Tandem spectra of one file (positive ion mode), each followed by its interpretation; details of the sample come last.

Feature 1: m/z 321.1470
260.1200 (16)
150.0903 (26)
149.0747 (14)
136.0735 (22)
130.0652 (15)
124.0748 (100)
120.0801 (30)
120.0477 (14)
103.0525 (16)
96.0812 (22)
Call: By mass alone: 130.0652 C9H8N+, 120.0801 C8H10N+. Commonly read as 120.0801 (phenylalanine immonium), though other structures fit. Tentative formulas, best first: C16H22ClN4O+ (64% of fragment height). Observed at 114 s.

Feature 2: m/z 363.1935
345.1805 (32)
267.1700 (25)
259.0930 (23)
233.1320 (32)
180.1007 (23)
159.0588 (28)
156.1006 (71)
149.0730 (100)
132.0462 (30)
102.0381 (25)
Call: No annotation. Observed at 136 s.

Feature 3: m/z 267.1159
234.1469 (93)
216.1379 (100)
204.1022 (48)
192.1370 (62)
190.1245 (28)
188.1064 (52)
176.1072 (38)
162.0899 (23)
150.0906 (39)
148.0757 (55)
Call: By mass alone: 150.0906 C9H12NO+. Observed at 138 s.

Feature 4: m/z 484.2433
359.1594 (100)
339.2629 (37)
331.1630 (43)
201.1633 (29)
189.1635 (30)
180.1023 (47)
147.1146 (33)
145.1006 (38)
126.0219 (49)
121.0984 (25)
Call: By mass alone: 145.1006 C11H13+. Observed at 143 s.

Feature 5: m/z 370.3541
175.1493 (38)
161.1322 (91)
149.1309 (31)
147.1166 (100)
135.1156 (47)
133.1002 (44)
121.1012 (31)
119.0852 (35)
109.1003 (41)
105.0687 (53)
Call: [M+H-H2O]+ of C27H46O; a weak lead is Cholesterol, CC(C)CCCC(C)C1CCC2C3CC=C4CC(O)CCC4(C)C3CCC12C or something close to it. Likely class: Steroids and steroid derivatives. What was isolated is the M+1 isotope of that ion. Estimated probability 0.53. Observed at 364 s.

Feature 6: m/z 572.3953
552.5339 (16)
284.2943 (19) [C18H38NO+]
268.2629 (11) [C17H34NO+]
237.1090 (11)
235.0991 (11) [C16H13NO+•]
219.0994 (11)
198.0839 (13)
197.0800 (100) [C10H13O4+]
149.1289 (11)
107.0865 (14)
Call: Best ion formula, uncertain: C34H54NO6+. A better scan would help confirm this. Estimated probability 0.71. Observed at 387 s.

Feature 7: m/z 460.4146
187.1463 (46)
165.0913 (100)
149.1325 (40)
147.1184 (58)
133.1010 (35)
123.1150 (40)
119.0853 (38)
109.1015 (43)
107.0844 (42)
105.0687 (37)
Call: By mass alone: 133.1010 C10H13+, 119.0853 C9H11+, 107.0844 C8H11+, 105.0687 C8H9+. Observed at 388 s.

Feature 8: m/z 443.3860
205.1220 (43) [C13H17O2+]
203.1071 (41)
165.0898 (100) [C10H13O2+]
159.1170 (24) [C12H15+]
133.1017 (41)
121.1036 (32)
107.0839 (26)
105.0699 (28) [C8H9+]
95.0842 (29) [C7H11+]
93.0676 (26)
Call: Best ion formula, uncertain: C30H51O2+. Estimated probability 0.66. Observed at 389 s.
Chance of each structure: Protopanaxadiol, CC(C)=CCCC(C)(O)C1CCC2(C)C1C(O)CC1C3(C)CCC(O)C(C)(C)C3CCC12C as [M+H-H2O]+: 0.28; Betulin, C=C(C)C1CCC2(CO)CCC3(C)C(CCC4C5(C)CCC(O)C(C)(C)C5CCC43C)C12 as [M+H]+: 0.03; other: 0.69

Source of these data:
Organism: Mus musculus
Instrument: impact
Genotype: ApoE knockout
Material: feces
Study: ApoE-Knockout Mice Hypoxia Antibiotics
Repository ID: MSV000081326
